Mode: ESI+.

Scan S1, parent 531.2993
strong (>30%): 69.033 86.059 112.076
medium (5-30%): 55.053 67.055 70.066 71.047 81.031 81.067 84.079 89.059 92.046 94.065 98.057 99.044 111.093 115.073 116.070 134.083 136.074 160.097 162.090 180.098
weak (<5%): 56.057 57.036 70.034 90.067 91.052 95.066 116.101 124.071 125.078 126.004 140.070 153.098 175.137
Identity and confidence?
Fragments with one fitting formula: 116.070 C5H10NO2+, 111.093 C6H11N2+, 94.065 C6H8N+, 89.059 C4H9O2+, 86.059 C4H8NO+, 84.079 C5H10N+, 70.066 C4H8N+, 67.055 C5H7+, 55.053 C4H7+. Commonly read as 89.059 (polyethylene glycol unit), though other structures fit. Retention 0.8 min.

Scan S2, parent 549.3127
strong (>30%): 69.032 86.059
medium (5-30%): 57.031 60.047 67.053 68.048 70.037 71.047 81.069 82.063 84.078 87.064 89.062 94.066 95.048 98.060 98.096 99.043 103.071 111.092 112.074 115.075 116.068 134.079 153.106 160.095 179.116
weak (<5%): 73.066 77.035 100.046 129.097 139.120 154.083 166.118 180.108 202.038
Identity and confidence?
Fragments with one fitting formula: 134.079 C5H12NO3+, 111.092 C6H11N2+, 98.096 C6H12N+, 94.066 C6H8N+, 86.059 C4H8NO+. Retention 0.8 min.

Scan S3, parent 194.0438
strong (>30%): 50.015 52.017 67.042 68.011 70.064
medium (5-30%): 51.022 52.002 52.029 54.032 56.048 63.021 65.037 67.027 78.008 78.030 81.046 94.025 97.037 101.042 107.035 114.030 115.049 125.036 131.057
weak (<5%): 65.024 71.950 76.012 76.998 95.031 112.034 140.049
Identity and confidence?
Ion formula probably C9H8NO4+. This ion alone may not settle the call. Retention 1.0 min.

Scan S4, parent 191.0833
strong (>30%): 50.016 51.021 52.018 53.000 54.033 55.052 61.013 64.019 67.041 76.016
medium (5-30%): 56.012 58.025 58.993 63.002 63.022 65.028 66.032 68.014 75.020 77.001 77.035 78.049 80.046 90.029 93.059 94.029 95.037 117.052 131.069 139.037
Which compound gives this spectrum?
Fragments with one fitting formula: 68.014 C3H2NO+, 64.019 C4H2N+, 56.012 C2H2NO+, 54.033 C3H4N+, 52.018 C3H2N+. Retention 1.0 min.

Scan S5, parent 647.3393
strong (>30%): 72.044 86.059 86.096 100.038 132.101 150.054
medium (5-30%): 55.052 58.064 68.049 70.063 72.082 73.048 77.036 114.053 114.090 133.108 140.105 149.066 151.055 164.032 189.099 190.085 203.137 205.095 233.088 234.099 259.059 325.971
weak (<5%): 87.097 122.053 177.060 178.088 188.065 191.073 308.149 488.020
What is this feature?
Fragments with one fitting formula: 86.096 C5H12N+, 86.059 C4H8NO+, 72.082 C4H10N+, 72.044 C3H6NO+, 58.064 C3H8N+. Commonly read as 86.096 (leucine or isoleucine immonium), though other structures fit. Retention 1.5 min.

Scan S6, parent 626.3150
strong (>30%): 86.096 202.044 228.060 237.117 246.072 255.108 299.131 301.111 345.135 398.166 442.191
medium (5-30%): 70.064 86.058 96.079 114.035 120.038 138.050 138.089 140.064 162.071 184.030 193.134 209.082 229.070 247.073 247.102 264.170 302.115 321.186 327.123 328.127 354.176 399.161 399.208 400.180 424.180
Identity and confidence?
Fragments with one fitting formula: 86.096 C5H12N+, 86.058 C4H8NO+, 70.064 C4H8N+. Commonly read as 86.096 (leucine or isoleucine immonium), 70.064 (proline immonium), though other structures fit. Retention 1.5 min.

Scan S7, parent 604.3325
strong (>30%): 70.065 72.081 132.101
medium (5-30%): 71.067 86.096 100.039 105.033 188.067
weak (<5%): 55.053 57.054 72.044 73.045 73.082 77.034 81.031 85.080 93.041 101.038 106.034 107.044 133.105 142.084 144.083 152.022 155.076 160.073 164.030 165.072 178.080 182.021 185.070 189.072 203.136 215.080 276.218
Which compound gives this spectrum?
Ion formula probably C30H46N5O8+. (p = 0.51). Retention 1.6 min.
Fragment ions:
- 132.101 = C6H14NO2+
- 105.033 = C7H5O+
- 100.039 = C4H6NO2+
- 86.096 = C5H12N+
- 72.081 = C4H10N+
- 72.044 = C3H6NO+
- 70.065 = C4H8N+
- 55.053 = C4H7+

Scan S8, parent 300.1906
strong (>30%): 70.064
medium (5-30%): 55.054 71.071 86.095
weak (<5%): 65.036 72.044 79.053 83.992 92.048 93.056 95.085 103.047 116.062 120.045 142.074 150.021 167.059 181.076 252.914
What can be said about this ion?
Likely formula C14H25N3O4 ([M+H]+, ion C14H26N3O4+). (p = 0.83). Retention 1.6 min.
Chance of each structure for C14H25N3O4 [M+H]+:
- 30% Pro-Ala-Ile, CCC(C)C(NC(=O)C(C)NC(=O)C1CCCN1)C(=O)O
- 13% Pro-Ile-Ala, CCC(C)C(NC(=O)C1CCCN1)C(=O)NC(C)C(=O)O
- 7% Ala-Pro-Ile, CCC(C)C(NC(=O)C1CCCN1C(=O)C(C)N)C(=O)O
- 50% not listed
Fragment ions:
- 86.095 = C5H12N+
- 70.064 = C4H8N+
- 55.054 = C4H7+

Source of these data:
Sample origin: Antarctic bacteria
Acquired on: Agilent QTOF
Run details: medium: IMA
Project: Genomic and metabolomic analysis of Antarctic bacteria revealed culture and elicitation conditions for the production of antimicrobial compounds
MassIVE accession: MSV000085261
